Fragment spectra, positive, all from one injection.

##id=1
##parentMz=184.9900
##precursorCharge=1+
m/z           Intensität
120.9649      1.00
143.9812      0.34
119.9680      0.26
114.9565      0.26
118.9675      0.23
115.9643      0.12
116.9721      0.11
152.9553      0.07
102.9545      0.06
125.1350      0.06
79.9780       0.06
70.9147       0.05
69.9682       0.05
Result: Likely inorganic or metal-containing ion. Retention 593 s.

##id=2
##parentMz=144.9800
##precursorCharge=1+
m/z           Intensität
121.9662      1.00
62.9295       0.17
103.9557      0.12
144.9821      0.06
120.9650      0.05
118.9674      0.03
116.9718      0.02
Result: Likely inorganic or metal-containing ion. Retention 594 s.

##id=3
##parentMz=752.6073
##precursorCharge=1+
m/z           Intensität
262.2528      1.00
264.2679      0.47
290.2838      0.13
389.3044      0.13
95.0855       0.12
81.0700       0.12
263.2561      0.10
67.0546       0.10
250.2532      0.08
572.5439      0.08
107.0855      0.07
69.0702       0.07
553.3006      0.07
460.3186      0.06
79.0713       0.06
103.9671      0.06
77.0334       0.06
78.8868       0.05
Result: Low-mass fragments fit 107.0855 C8H11+, 95.0855 C7H11+, 81.0700 C6H9+, 69.0702 C5H9+, 67.0546 C5H7+. Retention 595 s.

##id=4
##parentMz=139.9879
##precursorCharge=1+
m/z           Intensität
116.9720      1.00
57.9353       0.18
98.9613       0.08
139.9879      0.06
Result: Likely inorganic or metal-containing ion. Retention 598 s.

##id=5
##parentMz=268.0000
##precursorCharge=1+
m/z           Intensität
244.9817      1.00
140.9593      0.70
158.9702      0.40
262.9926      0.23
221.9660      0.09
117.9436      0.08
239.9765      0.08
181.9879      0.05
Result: Likely inorganic or metal-containing ion. Retention 599 s.

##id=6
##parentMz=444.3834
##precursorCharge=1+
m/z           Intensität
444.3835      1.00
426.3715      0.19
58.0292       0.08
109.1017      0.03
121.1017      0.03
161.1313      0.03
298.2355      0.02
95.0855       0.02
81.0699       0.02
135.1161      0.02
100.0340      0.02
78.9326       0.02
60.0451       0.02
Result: The ion is C29H50NO2+. Retention 601 s.

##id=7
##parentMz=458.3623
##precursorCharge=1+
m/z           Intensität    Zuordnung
458.3625      1.00          precursor
95.0852       0.11          C7H11+
131.0853      0.10          C10H11+
111.1165      0.09          C8H15+
83.0857       0.08          C6H11+
106.0368      0.08
81.0702       0.08          C6H9+
137.8609      0.08
79.8809       0.07
67.8820       0.05
71.0605       0.05
Result: Ion formula probably C29H48NO3+. Retention 602 s.

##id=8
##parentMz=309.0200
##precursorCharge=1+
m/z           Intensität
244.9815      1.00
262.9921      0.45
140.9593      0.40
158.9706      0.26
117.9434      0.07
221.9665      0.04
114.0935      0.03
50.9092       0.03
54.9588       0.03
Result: Likely inorganic or metal-containing ion. Retention 606 s.

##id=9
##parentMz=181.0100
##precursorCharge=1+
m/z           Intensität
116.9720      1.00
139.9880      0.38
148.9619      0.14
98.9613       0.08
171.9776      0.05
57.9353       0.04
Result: Likely inorganic or metal-containing ion. Retention 608 s.

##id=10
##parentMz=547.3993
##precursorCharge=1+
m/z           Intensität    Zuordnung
305.1381      1.00          C17H21O5+
193.0133      0.74          C9H5O5+
71.0859       0.35          C5H11+
57.0704       0.23          C4H9+
306.1405      0.10
113.1326      0.07          C8H17+
264.2682      0.06
194.0166      0.03
Result: Likely formula C33H54O6 ([M+H]+, ion C33H55O6+). Class: Benzene and substituted derivatives. Retention 608 s.
Ranked candidates for C33H54O6 [M+H]+: Tris(2-ethylhexyl)trimellitate, CCCCC(CC)COC(=O)c1ccc(C(=O)OCC(CC)CCCC)c(C(=O)OCC(CC)CCCC)c1, p=0.30 | tris(6-methylheptyl) benzene-1,2,4-tricarboxylate, CC(C)CCCCCOC(=O)c1ccc(C(=O)OCCCCCC(C)C)c(C(=O)OCCCCCC(C)C)c1, p=0.12 | trioctyl benzene-1,2,4-tricarboxylate, CCCCCCCCOC(=O)c1ccc(C(=O)OCCCCCCCC)c(C(=O)OCCCCCCCC)c1, p=0.11 | tris(2-ethylhexyl) benzene-1,2,3-tricarboxylate, CCCCC(CC)COC(=O)c1cccc(C(=O)OCC(CC)CCCC)c1C(=O)OCC(CC)CCCC, p=0.04 | tris(6-methylheptyl) benzene-1,2,3-tricarboxylate, CC(C)CCCCCOC(=O)c1cccc(C(=O)OCCCCCC(C)C)c1C(=O)OCCCCCC(C)C, p=0.04 | none of these, p=0.39

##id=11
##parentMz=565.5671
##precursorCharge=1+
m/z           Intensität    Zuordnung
282.2788      1.00          C18H36NO+
310.3098      0.88          C20H40NO+
281.2955      0.31          C18H37N2+
309.3254      0.29
327.3383      0.19          C20H43N2O+
299.3045      0.15
311.3135      0.14
264.2685      0.10          C18H34N+
283.2812      0.09
565.5662      0.04          precursor
272.8122      0.03
277.2888      0.02
148.9011      0.02
169.1267      0.02
83.9009       0.02
Result: Likely N-[2-(hexadecanoylamino)ethyl]octadecanamide, CCCCCCCCCCCCCCCCCC(=O)NCCNC(=O)CCCCCCCCCCCCCCC or a close isomer (C36H72N2O2, [M+H]+). Retention 609 s.
Ranked candidates for C36H72N2O2 [M+H]+: N-[2-(hexadecanoylamino)ethyl]octadecanamide, CCCCCCCCCCCCCCCCCC(=O)NCCNC(=O)CCCCCCCCCCCCCCC, p=0.73 | none of these, p=0.27

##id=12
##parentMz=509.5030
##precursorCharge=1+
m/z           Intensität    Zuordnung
254.2476      1.00          C16H32NO+
282.2784      0.81          C18H36NO+
281.2931      0.36
253.2636      0.26          C16H33N2+
57.0704       0.24          C4H9+
226.2172      0.18          C14H28NO+
299.3055      0.18          C18H39N2O+
271.2742      0.11          C16H35N2O+
71.0859       0.09          C5H11+
254.2710      0.07
85.1017       0.06          C6H13+
57.0341       0.06          C3H5O+
156.0748      0.05
110.1438      0.04
Result: Likely N-[2-(tetradecanoylamino)ethyl]hexadecanamide, CCCCCCCCCCCCCCCC(=O)NCCNC(=O)CCCCCCCCCCCCC or a close isomer (C32H64N2O2, [M+H]+). Retention 615 s.
Ranked candidates for C32H64N2O2 [M+H]+: N-[2-(tetradecanoylamino)ethyl]hexadecanamide, CCCCCCCCCCCCCCCC(=O)NCCNC(=O)CCCCCCCCCCCCC, p=0.77 | none of these, p=0.23

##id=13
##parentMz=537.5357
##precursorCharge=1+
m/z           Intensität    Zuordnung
282.2793      1.00          C18H36NO+
281.2947      0.36          C18H37N2+
299.3060      0.19          C18H39N2O+
283.2825      0.06
315.7969      0.04
285.9626      0.04
115.0727      0.04
249.0495      0.04
201.8709      0.04
Result: [M+H]+ of C34H68N2O2; a weak lead is N-[2-(hexadecanoylamino)ethyl]hexadecanamide, CCCCCCCCCCCCCCCC(=O)NCCNC(=O)CCCCCCCCCCCCCCC or something close to it. Retention 616 s.
Ranked candidates for C34H68N2O2 [M+H]+: N-[2-(hexadecanoylamino)ethyl]hexadecanamide, CCCCCCCCCCCCCCCC(=O)NCCNC(=O)CCCCCCCCCCCCCCC, p=0.67 | none of these, p=0.33

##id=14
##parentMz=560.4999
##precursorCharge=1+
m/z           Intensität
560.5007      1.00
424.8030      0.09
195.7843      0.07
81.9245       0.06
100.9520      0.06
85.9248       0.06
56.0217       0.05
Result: Ion formula probably C34H67NNaO3+. This ion alone may not settle the call. Retention 617 s.

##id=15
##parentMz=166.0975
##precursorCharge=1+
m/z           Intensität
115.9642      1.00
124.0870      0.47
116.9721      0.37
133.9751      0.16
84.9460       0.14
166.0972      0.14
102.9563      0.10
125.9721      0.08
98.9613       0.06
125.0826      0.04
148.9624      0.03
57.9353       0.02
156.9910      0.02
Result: The ion is C8H12N3O+. This scan alone may not settle the call. Much of the strong signal is not assigned to this ion. Retention 619 s.

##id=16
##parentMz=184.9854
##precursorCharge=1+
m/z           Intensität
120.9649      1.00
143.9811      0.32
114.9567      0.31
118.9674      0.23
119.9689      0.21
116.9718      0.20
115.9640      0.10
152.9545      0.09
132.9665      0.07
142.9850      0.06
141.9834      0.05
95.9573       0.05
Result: Likely inorganic or metal-containing ion. Retention 624 s.

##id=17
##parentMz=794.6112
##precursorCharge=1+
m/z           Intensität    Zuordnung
794.6107      1.00          precursor
484.3250      0.24          C24H47NNaO7+
203.0529      0.08          C6H12NaO6+
264.2700      0.08
590.4376      0.08          C33H61NNaO6+
146.9564      0.06
740.1197      0.06
679.4055      0.06
314.9943      0.06
144.0044      0.05
Result: Probably HexCer 38:1;O3, C44H85NO9, as [M+Na]+. Retention 625 s.

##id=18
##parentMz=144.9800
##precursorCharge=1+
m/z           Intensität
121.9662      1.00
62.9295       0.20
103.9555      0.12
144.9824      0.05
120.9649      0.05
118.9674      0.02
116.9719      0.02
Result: Likely inorganic or metal-containing ion. Retention 625 s.

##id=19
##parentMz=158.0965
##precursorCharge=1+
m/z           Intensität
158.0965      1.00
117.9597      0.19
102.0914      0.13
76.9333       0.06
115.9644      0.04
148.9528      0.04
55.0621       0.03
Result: Likely inorganic or metal-containing ion. This scan alone may not settle the call. Retention 628 s.

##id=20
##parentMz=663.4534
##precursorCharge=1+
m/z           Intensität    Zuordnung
495.2658      1.00          C30H40O4P+
439.2034      0.63          C26H32O4P+
383.1409      0.61          C22H24O4P+
551.3267      0.41
327.0784      0.37          C18H16O4P+
57.0704       0.34          C4H9+ (*C(C)(C)C)
607.3914      0.16          C38H56O4P+ (loss of C4H8)
496.2694      0.13
552.3335      0.10
384.1443      0.08
440.2086      0.08
363.1729      0.03
251.0460      0.02
183.8372      0.02
608.3997      0.02
147.1169      0.02
Result: [M+H]+ of C42H63O4P, probably Tris(2,4-di-tert-butylphenyl)phosphate, CC(C)(C)c1ccc(OP(=O)(Oc2ccc(C(C)(C)C)cc2C(C)(C)C)Oc2ccc(C(C)(C)C)cc2C(C)(C)C)c(C(C)(C)C)c1. Retention 628 s.
Ranked candidates for C42H63O4P [M+H]+: Tris(2,4-di-tert-butylphenyl)phosphate, CC(C)(C)c1ccc(OP(=O)(Oc2ccc(C(C)(C)C)cc2C(C)(C)C)Oc2ccc(C(C)(C)C)cc2C(C)(C)C)c(C(C)(C)C)c1, p=0.81 | none of these, p=0.19

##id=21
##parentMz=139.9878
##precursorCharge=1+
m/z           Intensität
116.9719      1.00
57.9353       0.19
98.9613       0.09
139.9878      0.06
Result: Likely inorganic or metal-containing ion. Retention 629 s.

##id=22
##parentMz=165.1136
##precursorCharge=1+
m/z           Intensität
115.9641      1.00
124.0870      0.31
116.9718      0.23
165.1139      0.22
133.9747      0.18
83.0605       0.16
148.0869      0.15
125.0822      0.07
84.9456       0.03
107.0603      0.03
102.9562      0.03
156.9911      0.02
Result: Ion formula probably C8H13N4+. This scan alone may not settle the call. Much of the strong signal is not assigned to this ion. Retention 631 s.

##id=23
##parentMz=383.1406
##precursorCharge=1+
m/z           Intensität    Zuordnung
327.0781      1.00          C18H16O4P+ (loss of C4H8)
57.0703       0.24          C4H9+
383.1411      0.16          precursor
190.1153      0.05
212.9816      0.05
62.9298       0.04
63.0675       0.03
Result: Ion formula probably C22H24O4P+. Retention 633 s.
Ranked candidates for C22H23O4P [M+H]+: (2-tert-butylphenyl) diphenyl phosphate, CC(C)(C)c1ccccc1OP(=O)(Oc1ccccc1)Oc1ccccc1, p=0.30 | (4-tert-butylphenyl) diphenyl phosphate, CC(C)(C)c1ccc(OP(=O)(Oc2ccccc2)Oc2ccccc2)cc1, p=0.08 | none of these, p=0.62

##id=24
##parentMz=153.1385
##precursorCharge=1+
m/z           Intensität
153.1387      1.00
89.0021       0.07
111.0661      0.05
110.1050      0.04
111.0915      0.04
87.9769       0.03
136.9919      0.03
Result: Ion formula probably C9H17N2+. This scan alone may not settle the call. Retention 635 s.

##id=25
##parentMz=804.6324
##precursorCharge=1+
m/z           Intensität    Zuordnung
804.6330      1.00          precursor
203.0524      0.44          C6H12NaO6+
293.2696      0.05
183.1462      0.05
752.6373      0.05
214.1636      0.04
58.0780       0.04
Result: Probably HexCer 40:2;O2, C46H87NO8, as [M+Na]+. Retention 636 s.

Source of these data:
Sample origin: Mus musculus
Instrument: Q Exactive
Preparation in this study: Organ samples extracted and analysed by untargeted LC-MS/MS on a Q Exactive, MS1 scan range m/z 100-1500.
Material: brain
Sex: female
Data set: ABX 3D Mouse Plates 22-28
